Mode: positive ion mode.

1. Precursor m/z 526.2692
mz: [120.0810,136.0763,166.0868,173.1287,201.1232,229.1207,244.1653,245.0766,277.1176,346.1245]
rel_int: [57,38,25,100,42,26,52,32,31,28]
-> Low-mass fragments fit 173.1287 C8H17N2O2+, 166.0868 C9H12NO2+, 136.0763 C8H10NO+. Often a marker: 136.0763 (tyrosine immonium); isomers are possible. Formula: undetermined. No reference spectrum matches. Observed at 2.8 min.

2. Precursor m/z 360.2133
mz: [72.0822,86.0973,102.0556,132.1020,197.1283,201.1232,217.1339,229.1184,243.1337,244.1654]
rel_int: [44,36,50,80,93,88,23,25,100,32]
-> [M+H]+ of C16H29N3O6; a weak lead is Glu-Leu-Val, CC(C)CC(NC(=O)C(N)CCC(=O)O)C(=O)NC(C(=O)O)C(C)C or something close to it. Confidence 0.51. Observed at 2.7 min.
Candidates for C16H29N3O6 [M+H]+, with the chance of each: 0.11 Val-Glu-Leu, CC(C)CC(NC(=O)C(CCC(=O)O)NC(=O)C(N)C(C)C)C(=O)O; 0.06 Glu-Leu-Val, CC(C)CC(NC(=O)C(N)CCC(=O)O)C(=O)NC(C(=O)O)C(C)C; 0.06 Val-Glu-Ile, CCC(C)C(NC(=O)C(CCC(=O)O)NC(=O)C(N)C(C)C)C(=O)O; 0.04 Glu-Val-Leu, CC(C)CC(NC(=O)C(NC(=O)C(N)CCC(=O)O)C(C)C)C(=O)O; 0.03 Glu-Ile-Val, CCC(C)C(NC(=O)C(N)CCC(=O)O)C(=O)NC(C(=O)O)C(C)C; 0.70 none of these
Peak formulas, by exact mass: 86.0973: C5H12N+; 102.0556: C4H8NO2+; 132.1020: C6H14NO2+; 197.1283: C10H17N2O2+ loss of C6H13NO4; 201.1232: C9H17N2O3+ loss of C7H13NO3; 217.1339: C13H17N2O+ loss of C3H13NO5; 229.1184: C10H17N2O4+ loss of C6H13NO2; 243.1337: C11H19N2O4+ loss of C5H11NO2; 244.1654: C11H22N3O3+ loss of C5H8O3

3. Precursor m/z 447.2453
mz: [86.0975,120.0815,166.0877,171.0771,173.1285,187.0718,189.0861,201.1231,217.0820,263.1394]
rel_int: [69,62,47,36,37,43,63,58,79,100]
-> C19H35N4O8+; most likely C19H34N4O8 as [M+H]+. No structure assigned. A better scan would help confirm this. Confidence 0.93. Observed at 2.7 min.
Peak formulas, by exact mass: 171.0771: C7H11N2O3+; 173.1285: C8H17N2O2+; 187.0718: C7H11N2O4+; 189.0861: C7H13N2O4+; 201.1231: C9H17N2O3+; 217.0820: C8H13N2O5+

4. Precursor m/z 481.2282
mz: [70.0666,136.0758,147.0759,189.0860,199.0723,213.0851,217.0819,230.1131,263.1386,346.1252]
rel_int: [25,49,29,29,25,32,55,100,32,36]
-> Low-mass fragments fit 147.0759 C5H11N2O3+, 136.0758 C8H10NO+. Often a marker: 136.0758 (tyrosine immonium); isomers are possible. Formula: undetermined. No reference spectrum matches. Observed at 2.8 min.

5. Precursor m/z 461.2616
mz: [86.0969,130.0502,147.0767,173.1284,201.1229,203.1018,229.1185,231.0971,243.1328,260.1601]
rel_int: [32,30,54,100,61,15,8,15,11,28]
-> Tentative composition C20H37N4O8+. Confidence 0.51. Observed at 2.8 min.
Peak formulas, by exact mass: 86.0969: C5H12N+; 130.0502: C5H8NO3+; 147.0767: C5H11N2O3+; 173.1284: C8H17N2O2+; 201.1229: C9H17N2O3+; 203.1018: C8H15N2O4+; 229.1185: C10H17N2O4+; 231.0971: C9H15N2O5+; 260.1601: C11H22N3O4+

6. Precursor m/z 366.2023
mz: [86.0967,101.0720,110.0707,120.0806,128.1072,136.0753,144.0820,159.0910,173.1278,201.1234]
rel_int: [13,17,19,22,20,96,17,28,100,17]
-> C18H28N3O5+; most likely C18H27N3O5 as [M+H]+. No structure assigned. Confidence 0.94. Observed at 2.8 min.
Candidates for C18H27N3O5 [M+H]+, with the chance of each: 0.05 Ala-Tyr-Leu, CC(C)CC(NC(=O)C(Cc1ccc(O)cc1)NC(=O)C(C)N)C(=O)O; 0.04 Ala-Tyr-Ile, CCC(C)C(NC(=O)C(Cc1ccc(O)cc1)NC(=O)C(C)N)C(=O)O; 0.04 Tyr-Ala-Leu, CC(C)CC(NC(=O)C(C)NC(=O)C(N)Cc1ccc(O)cc1)C(=O)O; 0.87 none of these
Peak formulas, by exact mass: 86.0967: C5H12N+; 110.0707: C5H8N3+; 128.1072: C7H14NO+; 136.0753: C8H10NO+; 159.0910: C10H11N2+; 173.1278: C8H17N2O2+ loss of C10H11NO3; 201.1234: C9H17N2O3+ loss of C9H11NO2

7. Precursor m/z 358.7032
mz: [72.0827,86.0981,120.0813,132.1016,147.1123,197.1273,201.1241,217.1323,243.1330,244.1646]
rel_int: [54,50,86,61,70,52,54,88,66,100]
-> Low-mass fragments fit 147.1123 C6H15N2O2+, 132.1016 C6H14NO2+. Formula: undetermined. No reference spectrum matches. Observed at 2.8 min.

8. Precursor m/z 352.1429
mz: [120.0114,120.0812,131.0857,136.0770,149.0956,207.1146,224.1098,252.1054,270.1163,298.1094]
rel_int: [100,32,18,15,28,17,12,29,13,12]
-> C14H26NO7S+; most likely C14H25NO7S as [M+H]+. No structure assigned. Confidence 0.76. Observed at 2.8 min.
Peak formulas, by exact mass: 120.0114: C3H6NO2S+; 131.0857: C10H11+; 149.0956: C10H13O+; 224.1098: C12H18NOS+ loss of C2H8O6; 252.1054: C13H18NO2S+ loss of CH8O5; 270.1163: C13H20NO3S+ loss of CH6O4

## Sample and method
Species: Mus musculus
Mass spectrometer: impact
This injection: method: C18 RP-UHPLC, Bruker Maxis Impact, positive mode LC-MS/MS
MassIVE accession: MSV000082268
